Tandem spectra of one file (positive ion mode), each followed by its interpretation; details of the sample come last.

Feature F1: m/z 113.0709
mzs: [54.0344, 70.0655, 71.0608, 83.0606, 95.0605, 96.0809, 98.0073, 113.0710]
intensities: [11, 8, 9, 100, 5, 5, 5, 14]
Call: Ion C5H9N2O+, likely [M+H]+ of C5H8N2O; structure open. tR 412 s.
Fragment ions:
  54.0344 C3H4N+ loss of C2H5NO
  70.0655 C4H8N+ loss of HNCO
  71.0608 C3H7N2+ loss of C2H2O
  83.0606 C4H7N2+ loss of CH2O
  95.0605 C5H7N2+ loss of H2O
  113.0710 C5H9N2O+ precursor

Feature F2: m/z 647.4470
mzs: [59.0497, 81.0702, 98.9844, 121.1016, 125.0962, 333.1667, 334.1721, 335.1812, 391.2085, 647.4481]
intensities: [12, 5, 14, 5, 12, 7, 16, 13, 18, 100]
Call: Ion C36H64NaO8+, likely [M+Na]+ of C36H64O8; structure open. A better scan would help confirm this. tR 412 s.
Fragment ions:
  59.0497 C3H7O+
  81.0702 C6H9+
  333.1667 C17H26NaO5+
  391.2085 C20H32NaO6+
  647.4481 C36H64NaO8+ precursor

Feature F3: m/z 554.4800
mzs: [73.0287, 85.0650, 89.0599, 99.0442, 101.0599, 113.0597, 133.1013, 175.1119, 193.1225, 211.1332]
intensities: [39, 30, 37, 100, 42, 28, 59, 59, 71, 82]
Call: Tentative composition C33H64NO5+. A better scan would help confirm this. tR 413 s.
Fragment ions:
  73.0287 C3H5O2+
  85.0650 C5H9O+
  99.0442 C5H7O2+
  101.0599 C5H9O2+
  113.0597 C6H9O2+
  175.1119 C12H15O+
  193.1225 C12H17O2+
  211.1332 C12H19O3+

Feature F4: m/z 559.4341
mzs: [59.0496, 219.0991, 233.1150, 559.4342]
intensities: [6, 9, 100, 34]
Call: Tentative composition C33H60NaO5+. Another ion of the same compound would help confirm this. tR 413 s.
Fragment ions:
  59.0496 C3H7O+
  219.0991 C11H16NaO3+
  233.1150 C12H18NaO3+
  559.4342 C33H60NaO5+ precursor

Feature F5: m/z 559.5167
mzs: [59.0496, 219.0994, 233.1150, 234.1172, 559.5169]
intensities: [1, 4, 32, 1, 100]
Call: The ion is C34H68N2NaO2+. Another ion of the same compound would help confirm this. tR 414 s.

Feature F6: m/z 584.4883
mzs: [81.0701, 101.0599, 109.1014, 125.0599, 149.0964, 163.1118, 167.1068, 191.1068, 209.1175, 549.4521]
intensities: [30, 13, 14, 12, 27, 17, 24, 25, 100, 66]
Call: Neutral losses: H2O + NH3 to 549.4521. Formula candidates: C34H66NO6+ (100% of fragment height). The first would be C34H62O6 as [M+NH4]+. Assuming C34H66NO6+: peaks explained: 549.4521 C34H61O5+, 209.1175 C12H17O3+, 191.1068 C12H15O2+, 167.1068 C10H15O2+, 163.1118 C11H15O+, 125.0599 C7H9O2+, 109.1014 C8H13+, 101.0599 C5H9O2+, 81.0701 C6H9+. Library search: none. tR 414 s.

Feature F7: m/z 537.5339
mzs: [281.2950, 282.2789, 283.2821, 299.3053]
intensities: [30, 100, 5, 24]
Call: [M+H]+ of C34H68N2O2; a weak lead is N-[2-(hexadecanoylamino)ethyl]hexadecanamide, CCCCCCCCCCCCCCCC(=O)NCCNC(=O)CCCCCCCCCCCCCCC or something close to it. Class: Fatty Acyls. tR 415 s.
Possible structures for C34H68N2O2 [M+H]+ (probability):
  N-[2-(hexadecanoylamino)ethyl]hexadecanamide, CCCCCCCCCCCCCCCC(=O)NCCNC(=O)CCCCCCCCCCCCCCC, p=68%
  something else, p=32%
Fragment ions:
  281.2950 C18H37N2+
  282.2789 C18H36NO+
  299.3053 C18H39N2O+

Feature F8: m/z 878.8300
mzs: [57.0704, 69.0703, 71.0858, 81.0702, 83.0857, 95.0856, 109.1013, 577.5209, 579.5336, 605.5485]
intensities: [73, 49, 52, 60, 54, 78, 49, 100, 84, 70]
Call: By mass alone: 109.1013 C8H13+, 95.0856 C7H11+, 83.0857 C6H11+, 81.0702 C6H9+, 71.0858 C5H11+, 69.0703 C5H9+, 57.0704 C4H9+. No confident formula. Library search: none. tR 416 s.

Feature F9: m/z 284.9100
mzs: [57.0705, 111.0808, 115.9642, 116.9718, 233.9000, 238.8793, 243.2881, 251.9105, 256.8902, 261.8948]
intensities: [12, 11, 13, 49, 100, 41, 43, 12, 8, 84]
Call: Reads as inorganic or metal-containing ion. tR 417 s.

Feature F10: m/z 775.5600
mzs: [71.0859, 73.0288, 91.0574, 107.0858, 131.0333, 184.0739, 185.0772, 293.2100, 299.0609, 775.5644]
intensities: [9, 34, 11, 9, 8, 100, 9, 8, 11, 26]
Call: By mass alone: 107.0858 C8H11+, 73.0288 C3H5O2+, 71.0859 C5H11+. No confident formula. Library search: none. tR 418 s.

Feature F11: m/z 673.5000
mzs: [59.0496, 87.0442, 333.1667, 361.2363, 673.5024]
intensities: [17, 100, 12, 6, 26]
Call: By mass alone: 87.0442 C4H7O2+, 59.0496 C3H7O+. No confident formula. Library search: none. tR 420 s.

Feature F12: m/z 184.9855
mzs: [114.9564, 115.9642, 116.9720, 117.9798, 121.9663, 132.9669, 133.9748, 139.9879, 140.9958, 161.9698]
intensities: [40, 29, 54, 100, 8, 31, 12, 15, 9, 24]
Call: Reads as inorganic or metal-containing ion. tR 420 s.

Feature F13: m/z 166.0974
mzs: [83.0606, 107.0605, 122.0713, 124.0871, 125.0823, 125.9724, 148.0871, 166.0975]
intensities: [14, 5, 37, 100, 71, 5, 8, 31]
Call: Ion C8H12N3O+, likely [M+H]+ of C8H11N3O; structure open. tR 421 s.
Possible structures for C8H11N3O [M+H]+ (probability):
  N-[(2-methylpyrimidin-4-yl)methyl]acetamide, CC(=O)NCc1ccnc(C)n1, p=5%
  CC(=O)Cc1cnc(C)nc1N (in silico), p=5%
  Cc1ncc(CCC=O)c(N)n1 (in silico), p=3%
  something else, p=87%
Fragment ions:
  83.0606 C4H7N2+ loss of C4H5NO
  107.0605 C6H7N2+ loss of C2H5NO
  122.0713 C6H8N3+ loss of C2H4O
  124.0871 C6H10N3+ loss of C2H2O
  148.0871 C8H10N3+ loss of H2O
  166.0975 C8H12N3O+ precursor

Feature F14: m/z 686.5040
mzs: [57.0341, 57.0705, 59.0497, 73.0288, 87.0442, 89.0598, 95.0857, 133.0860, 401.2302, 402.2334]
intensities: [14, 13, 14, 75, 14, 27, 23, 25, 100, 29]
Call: By mass alone: 95.0857 C7H11+, 89.0598 C4H9O2+, 87.0442 C4H7O2+, 73.0288 C3H5O2+, 59.0497 C3H7O+, 57.0705 C4H9+, 57.0341 C3H5O+. No confident formula. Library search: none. tR 423 s.

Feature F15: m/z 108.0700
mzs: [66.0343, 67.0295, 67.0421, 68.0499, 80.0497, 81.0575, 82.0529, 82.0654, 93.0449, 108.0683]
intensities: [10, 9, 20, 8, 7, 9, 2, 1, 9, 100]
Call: By mass alone: 93.0449 C5H5N2+, 80.0497 C5H6N+, 68.0499 C4H6N+, 67.0295 C3H3N2+, 66.0343 C4H4N+. No confident formula. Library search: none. tR 425 s.

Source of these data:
Sample origin: Homo sapiens
MS platform: Q Exactive
Method: C18 positive ESI, Q Exactive
Clinical group: healthy
Extract: ethanol-water (9:1)
Material: vagina
Study: Amerindians UrbanizationGradient
Keywords: feces, urine, skin, urban
